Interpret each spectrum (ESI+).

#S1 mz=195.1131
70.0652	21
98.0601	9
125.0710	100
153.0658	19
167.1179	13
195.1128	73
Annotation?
Ion C10H15N2O2+, likely [M+H]+ of C10H14N2O2; structure open. Elutes at 69 s.
Annotated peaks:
  70.0652 = C4H8N+ (C6H7NO2 lost)
  98.0601 = C5H8NO+ (C5H7NO lost)
  125.0710 = C6H9N2O+ (C4H6O lost)
  153.0658 = C7H9N2O2+ (C3H6 lost)
  167.1179 = C9H15N2O+ (CO lost)
  195.1128 = C10H15N2O2+ (precursor)
Structure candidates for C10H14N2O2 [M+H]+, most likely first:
  O=C1C2CCCN2C(=O)C2CCCN12 (47%)
  C=CCC1NC(=O)C2CCCN2C1=O (15%)
  3,6-bis(prop-2-enyl)piperazine-2,5-dione, C=CCC1NC(=O)C(CC=C)NC1=O (6%)
  none of these (32%)

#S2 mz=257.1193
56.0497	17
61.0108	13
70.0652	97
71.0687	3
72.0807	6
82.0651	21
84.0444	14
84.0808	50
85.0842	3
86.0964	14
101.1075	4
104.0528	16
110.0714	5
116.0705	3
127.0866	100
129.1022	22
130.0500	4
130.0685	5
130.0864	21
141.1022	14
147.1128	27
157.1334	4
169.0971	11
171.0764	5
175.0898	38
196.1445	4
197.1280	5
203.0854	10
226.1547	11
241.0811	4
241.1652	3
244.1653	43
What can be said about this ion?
By mass alone: 56.0497 C3H6N+. No confident formula. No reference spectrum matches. Elutes at 76 s.

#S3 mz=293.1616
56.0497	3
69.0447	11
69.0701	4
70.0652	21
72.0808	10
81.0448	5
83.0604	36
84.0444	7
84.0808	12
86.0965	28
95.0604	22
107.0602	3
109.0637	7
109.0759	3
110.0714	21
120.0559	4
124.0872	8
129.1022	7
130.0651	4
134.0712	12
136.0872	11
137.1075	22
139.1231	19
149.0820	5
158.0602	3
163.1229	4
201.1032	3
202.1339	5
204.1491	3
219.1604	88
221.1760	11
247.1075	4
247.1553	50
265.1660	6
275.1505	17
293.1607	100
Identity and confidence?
The ion is C14H21N4O3+. Class: Carboxylic acids and derivatives. A better scan would help confirm this. Elutes at 196 s.
Annotated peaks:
  69.0447 = C3H5N2+
  69.0701 = C5H9+
  70.0652 = C4H8N+
  72.0808 = C4H10N+
  81.0448 = C4H5N2+
  83.0604 = C4H7N2+
  84.0444 = C4H6NO+
  84.0808 = C5H10N+
  86.0965 = C5H12N+
  95.0604 = C5H7N2+ (C9H14N2O3 lost)
  110.0714 = C5H8N3+ (C9H13NO3 lost)
  120.0559 = C6H6N3+ (C8H15NO3 lost)
  124.0872 = C6H10N3+ (C8H11NO3 lost)
  129.1022 = C6H13N2O+ (C8H8N2O2 lost)
  130.0651 = C9H8N+ (C5H13N3O3 lost)
  134.0712 = C7H8N3+ (C7H13NO3 lost)
  136.0872 = C7H10N3+ (C7H11NO3 lost)
  137.1075 = C8H13N2+ (C6H8N2O3 lost)
  139.1231 = C8H15N2+ (C6H6N2O3 lost)
  149.0820 = C7H9N4+ (C7H12O3 lost)
  163.1229 = C10H15N2+ (C4H6N2O3 lost)
  202.1339 = C12H16N3+ (C2H5NO3 lost)
  219.1604 = C12H19N4+ (C2H2O3 lost)
  221.1760 = C12H21N4+ (C2O3 lost)
  247.1075 = C13H15N2O3+ (CH6N2 lost)
  247.1553 = C13H19N4O+ (CH2O2 lost)
  265.1660 = C13H21N4O2+ (CO lost)
  275.1505 = C14H19N4O2+ (H2O lost)
  293.1607 = C14H21N4O3+ (precursor)

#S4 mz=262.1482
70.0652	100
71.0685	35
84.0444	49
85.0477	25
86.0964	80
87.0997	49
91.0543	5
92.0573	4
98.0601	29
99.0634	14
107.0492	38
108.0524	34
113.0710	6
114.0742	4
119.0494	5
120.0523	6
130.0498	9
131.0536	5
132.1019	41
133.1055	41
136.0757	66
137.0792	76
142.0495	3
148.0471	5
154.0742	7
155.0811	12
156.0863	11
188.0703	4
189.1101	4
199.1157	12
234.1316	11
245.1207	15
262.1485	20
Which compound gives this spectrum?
[M+H]+ of C11H20N2O5; a weak lead is gamma-Glutamylleucine, CC(C)CC(NC(=O)CCC(N)C(=O)O)C(=O)O or something close to it. What was isolated is the M+1 isotope of that ion. Elutes at 197 s.

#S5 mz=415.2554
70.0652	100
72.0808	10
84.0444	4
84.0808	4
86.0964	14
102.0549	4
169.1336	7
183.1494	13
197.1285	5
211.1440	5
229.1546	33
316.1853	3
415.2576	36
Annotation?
Ion C19H35N4O6+, likely [M+H]+ of C19H34N4O6; structure open. Elutes at 210 s.
Annotated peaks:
  70.0652 = C4H8N+
  72.0808 = C4H10N+
  84.0808 = C5H10N+
  86.0964 = C5H12N+
  169.1336 = C9H17N2O+
  183.1494 = C10H19N2O+
  197.1285 = C10H17N2O2+
  211.1440 = C11H19N2O2+
  229.1546 = C11H21N2O3+ (C8H14N2O3 lost)
  415.2576 = C19H35N4O6+ (precursor)

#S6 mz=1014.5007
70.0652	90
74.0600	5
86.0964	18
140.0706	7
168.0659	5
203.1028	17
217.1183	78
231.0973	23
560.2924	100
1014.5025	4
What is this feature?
By mass alone: 140.0706 C7H10NO2+, 86.0964 C5H12N+, 70.0652 C4H8N+. Possible markers: 86.0964 (leucine or isoleucine immonium), 70.0652 (proline immonium). No confident formula. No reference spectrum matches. Elutes at 217 s.

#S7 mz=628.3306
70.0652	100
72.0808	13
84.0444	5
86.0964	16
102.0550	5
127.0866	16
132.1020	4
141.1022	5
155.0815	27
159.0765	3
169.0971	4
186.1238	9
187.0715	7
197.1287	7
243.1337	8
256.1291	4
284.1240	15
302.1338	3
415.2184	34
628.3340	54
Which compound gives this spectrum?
By mass alone: 155.0815 C7H11N2O2+, 141.1022 C7H13N2O+, 127.0866 C6H11N2O+, 102.0550 C4H8NO2+, 86.0964 C5H12N+, 72.0808 C4H10N+, 70.0652 C4H8N+. Possible markers: 86.0964 (leucine or isoleucine immonium), 70.0652 (proline immonium). No confident formula. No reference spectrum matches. Elutes at 226 s.

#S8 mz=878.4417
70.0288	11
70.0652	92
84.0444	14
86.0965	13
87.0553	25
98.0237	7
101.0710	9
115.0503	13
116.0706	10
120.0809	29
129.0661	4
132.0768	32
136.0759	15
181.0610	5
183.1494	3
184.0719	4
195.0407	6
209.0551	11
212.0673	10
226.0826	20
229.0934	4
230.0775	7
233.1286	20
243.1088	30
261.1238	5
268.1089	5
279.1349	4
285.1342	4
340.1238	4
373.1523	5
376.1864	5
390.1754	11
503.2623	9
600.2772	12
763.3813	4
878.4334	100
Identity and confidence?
By mass alone: 136.0759 C8H10NO+, 120.0809 C8H10N+, 116.0706 C5H10NO2+, 115.0503 C4H7N2O2+, 101.0710 C4H9N2O+, 98.0237 C4H4NO2+, 87.0553 C3H7N2O+, 86.0965 C5H12N+, 84.0444 C4H6NO+, 70.0652 C4H8N+, 70.0288 C3H4NO+. Possible markers: 136.0759 (tyrosine immonium), 120.0809 (phenylalanine immonium), 84.0444 (glutamate or glutamine fragment). No confident formula. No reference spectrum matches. Elutes at 273 s.

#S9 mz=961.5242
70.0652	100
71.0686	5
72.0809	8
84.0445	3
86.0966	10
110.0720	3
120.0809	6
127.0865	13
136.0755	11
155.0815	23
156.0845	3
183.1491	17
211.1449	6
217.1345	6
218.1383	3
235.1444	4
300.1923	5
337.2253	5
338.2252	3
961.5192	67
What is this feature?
Best ion formula, uncertain: C49H70N9O11+. Class: Carboxylic acids and derivatives. What was isolated is the M+1 isotope of that ion. Elutes at 286 s.

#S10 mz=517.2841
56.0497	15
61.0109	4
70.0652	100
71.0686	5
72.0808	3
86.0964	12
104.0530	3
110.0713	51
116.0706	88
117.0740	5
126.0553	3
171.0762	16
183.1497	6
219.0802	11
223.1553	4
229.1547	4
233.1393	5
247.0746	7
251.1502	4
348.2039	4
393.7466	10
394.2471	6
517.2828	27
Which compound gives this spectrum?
By mass alone: 171.0762 C7H11N2O3+, 116.0706 C5H10NO2+, 110.0713 C5H8N3+, 86.0964 C5H12N+, 70.0652 C4H8N+, 56.0497 C3H6N+. Possible markers: 110.0713 (histidine immonium), 70.0652 (proline immonium). No confident formula. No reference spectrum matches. Elutes at 296 s.

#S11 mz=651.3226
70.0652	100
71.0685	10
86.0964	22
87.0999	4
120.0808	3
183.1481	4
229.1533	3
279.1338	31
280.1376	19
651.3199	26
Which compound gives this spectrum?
By mass alone: 86.0964 C5H12N+, 70.0652 C4H8N+. Possible markers: 86.0964 (leucine or isoleucine immonium), 70.0652 (proline immonium). No confident formula. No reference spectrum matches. Elutes at 300 s.

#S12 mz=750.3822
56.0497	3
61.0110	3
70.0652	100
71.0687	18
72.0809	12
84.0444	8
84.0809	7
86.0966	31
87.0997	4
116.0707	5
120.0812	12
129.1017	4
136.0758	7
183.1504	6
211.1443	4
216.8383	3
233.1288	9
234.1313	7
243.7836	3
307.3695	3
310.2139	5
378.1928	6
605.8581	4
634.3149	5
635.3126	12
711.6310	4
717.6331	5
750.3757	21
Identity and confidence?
By mass alone: 136.0758 C8H10NO+, 120.0812 C8H10N+, 116.0707 C5H10NO2+, 86.0966 C5H12N+, 84.0809 C5H10N+, 84.0444 C4H6NO+, 72.0809 C4H10N+, 70.0652 C4H8N+. Possible markers: 86.0966 (leucine or isoleucine immonium), 70.0652 (proline immonium). No confident formula. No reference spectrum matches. Elutes at 306 s.

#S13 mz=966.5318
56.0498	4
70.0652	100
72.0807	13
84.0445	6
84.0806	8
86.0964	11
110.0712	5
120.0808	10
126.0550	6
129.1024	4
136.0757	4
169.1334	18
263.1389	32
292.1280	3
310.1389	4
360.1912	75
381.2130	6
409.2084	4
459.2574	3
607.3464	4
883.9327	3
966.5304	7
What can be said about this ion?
Ion C48H72N9O12+, likely [M+H]+ of C48H71N9O12; structure open. Elutes at 309 s.
Annotated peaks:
  70.0652 = C4H8N+
  72.0807 = C4H10N+
  84.0445 = C4H6NO+
  84.0806 = C5H10N+
  86.0964 = C5H12N+
  110.0712 = C5H8N3+
  120.0808 = C8H10N+
  126.0550 = C6H8NO2+
  169.1334 = C9H17N2O+
  263.1389 = C14H19N2O3+
  360.1912 = C19H26N3O4+
  966.5304 = C48H72N9O12+ (precursor)

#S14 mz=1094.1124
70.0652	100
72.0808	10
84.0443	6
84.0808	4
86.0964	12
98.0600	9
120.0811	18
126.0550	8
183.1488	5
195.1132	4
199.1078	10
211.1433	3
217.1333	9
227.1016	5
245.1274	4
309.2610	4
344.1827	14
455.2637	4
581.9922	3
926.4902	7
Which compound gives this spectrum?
By mass alone: 126.0550 C6H8NO2+, 120.0811 C8H10N+, 98.0600 C5H8NO+, 86.0964 C5H12N+, 84.0443 C4H6NO+, 72.0808 C4H10N+, 70.0652 C4H8N+. Possible markers: 120.0811 (phenylalanine immonium), 70.0652 (proline immonium). No confident formula. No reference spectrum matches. Elutes at 323 s.

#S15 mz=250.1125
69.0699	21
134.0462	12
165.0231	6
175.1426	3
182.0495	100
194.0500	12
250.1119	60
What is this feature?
Tentatively N-(3-methylbut-2-enyl)-2-methylsulfanyl-7H-purin-6-amine, CSc1nc(NCC=C(C)C)c2[nH]cnc2n1 (C11H15N5S, [M+H]+). Elutes at 332 s.
Annotated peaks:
  69.0699 = C5H9+ (C6H7N5S lost)
  134.0462 = C5H4N5+ (C6H12S lost)
  165.0231 = C6H5N4S+ (C5H11N lost)
  182.0495 = C6H8N5S+ (C5H8 lost)
  194.0500 = C7H8N5S+ (C4H8 lost)
  250.1119 = C11H16N5S+ (precursor)
Structure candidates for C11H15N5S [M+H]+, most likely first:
  N-(3-methylbut-2-enyl)-2-methylsulfanyl-7H-purin-6-amine, CSc1nc(NCC=C(C)C)c2[nH]cnc2n1 (62%)
  none of these (38%)

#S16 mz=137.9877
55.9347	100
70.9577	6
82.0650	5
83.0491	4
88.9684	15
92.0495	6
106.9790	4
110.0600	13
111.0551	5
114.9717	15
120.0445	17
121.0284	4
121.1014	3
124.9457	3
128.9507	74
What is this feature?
Reads as inorganic or metal-containing ion. Elutes at 360 s.

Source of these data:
Organism: Pseudomonas aeruginosa
Acquired on: Q Exactive
Run details: strain: isolate VVP10; medium: Lysogeny Broth (LB); extract: methanol; material: culture; health: cystic fibrosis clinical isolate
Dataset: P aeruginosa specialized metabolome
Keywords: cystic fibrosis, pseudomonas
Repository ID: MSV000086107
